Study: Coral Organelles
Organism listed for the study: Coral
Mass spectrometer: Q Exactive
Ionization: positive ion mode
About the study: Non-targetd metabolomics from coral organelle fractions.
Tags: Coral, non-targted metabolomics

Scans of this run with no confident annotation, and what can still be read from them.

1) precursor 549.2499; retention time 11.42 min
549.250:100 C33H33N4O4+ (precursor); 477.265:39 C31H33N4O+ (C2O3 lost); 505.260:22 C32H33N4O2+ (CO2 lost); 503.244:18 C32H31N4O2+ (CH2O2 lost); 123.042:10; 448.226:6 C29H28N4O+•; 137.057:5; 531.240:4 C33H31N4O3+ (H2O lost); 197.078:4; 521.254:4 C32H33N4O3+ (CO lost)
[M+H]+ of C33H32N4O4; a weak lead is C=Cc1c(C)c2cc3nc4c5c6nc(cc7[nH]c(cc1[nH]2)c(C)c7CC)C(C)=C6C(=O)OC5(O)C(=O)CCC4C3C or something close to it. Likely class: Tetrapyrroles and derivatives.
Structure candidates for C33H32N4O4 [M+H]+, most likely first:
35% C=Cc1c(C)c2cc3nc4c5c6nc(cc7[nH]c(cc1[nH]2)c(C)c7CC)C(C)=C6C(=O)OC5(O)C(=O)CCC4C3C
4% C=CC1=C(C)c2cc3[nH]c(c4c5[nH]c(cc6nc(cc1n2)C(C)=C6CC)c(C)c5C(=O)OC4=O)C(CCC=O)C3C (in silico)
61% other

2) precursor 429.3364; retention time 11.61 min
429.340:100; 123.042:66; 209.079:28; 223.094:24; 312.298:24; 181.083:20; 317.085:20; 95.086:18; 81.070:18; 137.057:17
By mass alone: 95.086 C7H11+, 81.070 C6H9+. No confident formula. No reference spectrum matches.

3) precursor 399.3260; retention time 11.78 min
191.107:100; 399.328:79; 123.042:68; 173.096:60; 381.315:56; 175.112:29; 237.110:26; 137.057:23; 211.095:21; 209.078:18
The ion is C27H43O2+.

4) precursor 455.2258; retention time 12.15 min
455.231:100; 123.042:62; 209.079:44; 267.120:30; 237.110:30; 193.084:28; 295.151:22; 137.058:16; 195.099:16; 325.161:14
No confident formula. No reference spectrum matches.

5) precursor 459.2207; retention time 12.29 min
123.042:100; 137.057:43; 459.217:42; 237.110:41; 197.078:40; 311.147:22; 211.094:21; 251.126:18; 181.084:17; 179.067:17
Likely magnesium adduct ion: MgC16H38N3O8Cl+.

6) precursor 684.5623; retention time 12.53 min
89.060:100; 133.086:61; 177.112:18; 85.101:16 C6H13+; 87.044:8 C4H7O2+; 117.091:8 C6H13O2+; 97.101:7 C7H13+; 667.535:7 C36H75O10+ (NH3 lost); 111.117:7 C8H15+; 83.086:5 C6H11+
[M+NH4]+ of C36H74O10; a weak lead is CCCCCCCCCCCCCCCCCCOCCOCCOCCOCCOCCOCCOCCOCCOCCO or something close to it. Likely class: Organooxygen compounds.
Structure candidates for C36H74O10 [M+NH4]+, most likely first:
54% CCCCCCCCCCCCCCCCCCOCCOCCOCCOCCOCCOCCOCCOCCOCCO
46% other

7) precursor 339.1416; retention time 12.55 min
209.079:100 C9H14NaO4+; 339.141:82 C15H24NaO7+ (precursor); 137.057:41 C6H10NaO2+; 123.042:35 C5H8NaO2+; 265.105:21 C12H18NaO5+ (C3H6O2 lost); 121.062:17 C6H10NaO+; 235.130:13 C12H20NaO3+; 223.094:12 C10H16NaO4+; 125.021:11 C4H6NaO3+; 193.083:11 C9H14NaO3+
Likely formula C15H24O7 ([M+Na]+, ion C15H24NaO7+).

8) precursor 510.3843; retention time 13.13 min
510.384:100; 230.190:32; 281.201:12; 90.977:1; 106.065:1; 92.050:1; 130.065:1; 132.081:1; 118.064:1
Ranked ion formulas (unconfirmed): C35H48N3+ (score 0.27, explains 84%). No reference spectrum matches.

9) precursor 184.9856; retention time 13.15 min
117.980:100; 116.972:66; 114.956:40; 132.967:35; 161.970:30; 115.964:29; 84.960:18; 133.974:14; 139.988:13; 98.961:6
Reads as inorganic or metal-containing ion.

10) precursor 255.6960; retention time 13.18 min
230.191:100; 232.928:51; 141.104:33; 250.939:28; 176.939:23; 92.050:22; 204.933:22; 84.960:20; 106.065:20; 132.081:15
No confident formula. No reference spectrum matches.
